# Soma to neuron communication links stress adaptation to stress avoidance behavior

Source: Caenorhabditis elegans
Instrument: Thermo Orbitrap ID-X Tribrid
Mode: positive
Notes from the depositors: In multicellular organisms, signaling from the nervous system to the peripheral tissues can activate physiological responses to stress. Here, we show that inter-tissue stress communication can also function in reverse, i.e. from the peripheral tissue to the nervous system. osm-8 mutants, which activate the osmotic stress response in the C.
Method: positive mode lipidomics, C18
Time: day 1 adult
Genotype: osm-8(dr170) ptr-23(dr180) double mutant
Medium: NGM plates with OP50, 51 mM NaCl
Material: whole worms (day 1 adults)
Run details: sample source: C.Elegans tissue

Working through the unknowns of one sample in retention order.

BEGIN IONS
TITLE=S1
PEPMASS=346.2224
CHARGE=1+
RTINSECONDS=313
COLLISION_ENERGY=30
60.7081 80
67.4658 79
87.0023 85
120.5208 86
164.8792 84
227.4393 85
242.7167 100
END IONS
Ion formula probably C17H32NO6+. This scan alone may not settle the call. Much of the strong signal is not assigned to this ion.

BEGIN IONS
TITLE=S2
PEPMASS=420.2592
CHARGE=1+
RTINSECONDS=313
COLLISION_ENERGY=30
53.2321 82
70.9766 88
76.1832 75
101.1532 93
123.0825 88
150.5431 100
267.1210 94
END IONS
Ion formula probably C20H38NO8+. This scan alone may not settle the call. Much of the strong signal is not assigned to this ion.

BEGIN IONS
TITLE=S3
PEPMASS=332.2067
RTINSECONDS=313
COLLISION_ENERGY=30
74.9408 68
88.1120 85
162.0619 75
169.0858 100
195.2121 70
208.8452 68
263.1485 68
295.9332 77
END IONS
Ion formula probably C16H30NO6+. This scan alone may not settle the call.

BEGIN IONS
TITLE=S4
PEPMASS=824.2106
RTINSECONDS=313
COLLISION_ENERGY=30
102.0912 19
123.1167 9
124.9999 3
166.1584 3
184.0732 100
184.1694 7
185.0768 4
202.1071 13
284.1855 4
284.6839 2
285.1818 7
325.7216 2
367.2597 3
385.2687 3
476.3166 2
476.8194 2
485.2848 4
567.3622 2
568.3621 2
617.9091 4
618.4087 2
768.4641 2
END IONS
By mass alone: 123.1167 C9H15+, 102.0912 C5H12NO+. Formula: undetermined. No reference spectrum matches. The spectrum may be mixed.

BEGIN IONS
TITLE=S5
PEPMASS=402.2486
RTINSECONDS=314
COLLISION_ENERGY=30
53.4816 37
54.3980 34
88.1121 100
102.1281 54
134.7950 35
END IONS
Ion formula probably C20H36NO7+. This ion alone may not settle the call. Estimated probability 0.67. The spectrum may be mixed.
Fragment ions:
- 88.1121: C5H14N+
- 102.1281: C6H16N+

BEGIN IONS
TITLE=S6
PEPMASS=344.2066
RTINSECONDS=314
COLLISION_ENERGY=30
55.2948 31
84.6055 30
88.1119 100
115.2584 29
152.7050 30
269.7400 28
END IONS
Ion formula probably C17H30NO6+. This ion alone may not settle the call. Much of the strong signal is not assigned to this ion.

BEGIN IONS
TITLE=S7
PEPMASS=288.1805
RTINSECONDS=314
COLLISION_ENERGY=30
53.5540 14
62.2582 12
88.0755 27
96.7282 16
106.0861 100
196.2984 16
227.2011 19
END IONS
Ion formula C14H26NO5+; adduct and structure open. This scan alone may not settle the call. Estimated probability 0.95. The spectrum may be mixed.
Fragment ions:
- 88.0755: C4H10NO+
- 106.0861: C4H12NO2+

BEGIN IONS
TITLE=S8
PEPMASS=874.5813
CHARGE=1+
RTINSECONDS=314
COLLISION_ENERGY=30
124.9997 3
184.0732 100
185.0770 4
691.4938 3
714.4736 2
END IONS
Tentatively CCCCCCCCC=CCCCCCCCC(=O)OCC(COP(=O)([O-])OCC[N+](C)(C)C)OC(=O)CCCCC(=O)CC1C(O)CC(O)C1C=CC(O)CCCCC or a related isomer (C46H84NO12P, [M+H]+). Estimated probability 0.51.
Fragment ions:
- 184.0732: C5H15NO4P+

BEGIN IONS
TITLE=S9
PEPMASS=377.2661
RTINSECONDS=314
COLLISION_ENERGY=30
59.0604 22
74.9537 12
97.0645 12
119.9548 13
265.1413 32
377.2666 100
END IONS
Ion formula C21H38NaO4+; adduct and structure open. This ion alone may not settle the call.

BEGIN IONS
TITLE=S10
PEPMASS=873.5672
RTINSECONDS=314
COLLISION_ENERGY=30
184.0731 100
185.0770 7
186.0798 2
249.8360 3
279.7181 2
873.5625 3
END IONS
Ion formula probably C46H83NO12P+. The selected precursor is its M+1 isotope peak. Estimated probability 0.70.

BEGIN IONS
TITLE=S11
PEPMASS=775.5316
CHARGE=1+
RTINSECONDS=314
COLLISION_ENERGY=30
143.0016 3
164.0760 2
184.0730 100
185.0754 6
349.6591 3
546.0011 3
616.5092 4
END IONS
Tentatively the lipid PS 35:2 (C41H76NO10P, [M+H]+). The selected precursor is its M+1 isotope peak. Estimated probability 0.67.

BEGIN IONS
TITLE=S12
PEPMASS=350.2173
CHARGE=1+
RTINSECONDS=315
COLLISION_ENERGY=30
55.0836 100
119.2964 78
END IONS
Ion formula probably C16H32NO7+. This ion alone may not settle the call. Much of the strong signal is not assigned to this ion.

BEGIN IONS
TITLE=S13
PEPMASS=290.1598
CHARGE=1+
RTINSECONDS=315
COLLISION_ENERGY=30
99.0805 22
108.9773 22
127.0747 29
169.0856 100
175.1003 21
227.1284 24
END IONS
C13H24NO6+; most likely C13H20O6 as [M+NH4]+. No structure assigned. Estimated probability 0.89.
Fragment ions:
- 99.0805: C6H11O+
- 108.9773: CHO6+
- 127.0747: C7H11O2+
- 169.0856: C9H13O3+

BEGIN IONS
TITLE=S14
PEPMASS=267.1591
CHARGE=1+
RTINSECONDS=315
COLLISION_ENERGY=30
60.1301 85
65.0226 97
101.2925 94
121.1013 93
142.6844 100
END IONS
Ion formula C15H23O4+; adduct and structure open. This scan alone may not settle the call. The spectrum may be mixed.

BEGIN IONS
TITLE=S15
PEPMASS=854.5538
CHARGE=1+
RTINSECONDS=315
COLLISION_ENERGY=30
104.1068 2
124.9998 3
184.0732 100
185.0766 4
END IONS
Ion formula probably C46H81NO11P+. Estimated probability 0.72.
Fragment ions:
- 184.0732: C5H15NO4P+

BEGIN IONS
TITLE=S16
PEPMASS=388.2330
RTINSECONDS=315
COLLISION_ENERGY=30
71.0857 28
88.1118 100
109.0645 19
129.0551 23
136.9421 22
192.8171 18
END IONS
Ion formula probably C19H34NO7+. This scan alone may not settle the call. Estimated probability 0.75. The spectrum may be mixed.
Fragment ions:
- 71.0857: C5H11+
- 88.1118: C5H14N+
- 109.0645: C7H9O+
- 129.0551: C6H9O3+

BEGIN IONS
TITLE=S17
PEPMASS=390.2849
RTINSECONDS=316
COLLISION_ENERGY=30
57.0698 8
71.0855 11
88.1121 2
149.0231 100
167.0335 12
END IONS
Ion formula probably C20H40NO6+. This ion alone may not settle the call. Estimated probability 0.71. The spectrum may be mixed.
Fragment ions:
- 57.0698: C4H9+
- 71.0855: C5H11+
- 149.0231: C8H5O3+
- 167.0335: C8H7O4+

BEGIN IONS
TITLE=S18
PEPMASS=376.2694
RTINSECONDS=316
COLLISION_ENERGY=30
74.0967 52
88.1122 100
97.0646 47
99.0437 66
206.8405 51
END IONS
Ion formula probably C19H38NO6+. Estimated probability 0.69. The spectrum may be mixed.
Fragment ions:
- 74.0967: C4H12N+
- 88.1122: C5H14N+
- 97.0646: C6H9O+
- 99.0437: C5H7O2+

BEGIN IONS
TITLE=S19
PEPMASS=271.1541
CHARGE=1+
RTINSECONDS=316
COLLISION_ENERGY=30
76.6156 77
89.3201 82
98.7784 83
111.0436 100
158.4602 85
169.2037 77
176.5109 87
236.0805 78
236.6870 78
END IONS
Ion formula probably C14H23O5+. This ion alone may not settle the call. Much of the strong signal is not assigned to this ion. The spectrum may be mixed.

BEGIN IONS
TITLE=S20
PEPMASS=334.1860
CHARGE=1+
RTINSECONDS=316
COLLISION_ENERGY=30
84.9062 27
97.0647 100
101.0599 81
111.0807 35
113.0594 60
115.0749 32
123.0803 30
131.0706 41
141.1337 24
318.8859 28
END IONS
C15H28NO7+; most likely C15H24O7 as [M+NH4]+. No structure assigned. Estimated probability 0.78.
Fragment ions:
- 97.0647: C6H9O+
- 101.0599: C5H9O2+
- 111.0807: C7H11O+
- 113.0594: C6H9O2+
- 115.0749: C6H11O2+
- 123.0803: C8H11O+
- 131.0706: C6H11O3+

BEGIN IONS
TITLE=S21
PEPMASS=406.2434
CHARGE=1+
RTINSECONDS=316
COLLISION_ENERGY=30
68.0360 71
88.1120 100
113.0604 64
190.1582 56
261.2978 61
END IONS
Ion formula probably C19H36NO8+. This scan alone may not settle the call. Estimated probability 0.75.
Fragment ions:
- 113.0604: C6H9O2+
- 190.1582: C13H20N+

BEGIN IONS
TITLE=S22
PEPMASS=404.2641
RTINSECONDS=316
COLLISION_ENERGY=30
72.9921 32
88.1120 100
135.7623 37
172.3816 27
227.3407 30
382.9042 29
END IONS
Ion formula probably C20H38NO7+. This scan alone may not settle the call. Estimated probability 0.78.
Fragment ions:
- 72.9921: C2HO3+
- 88.1120: C5H14N+
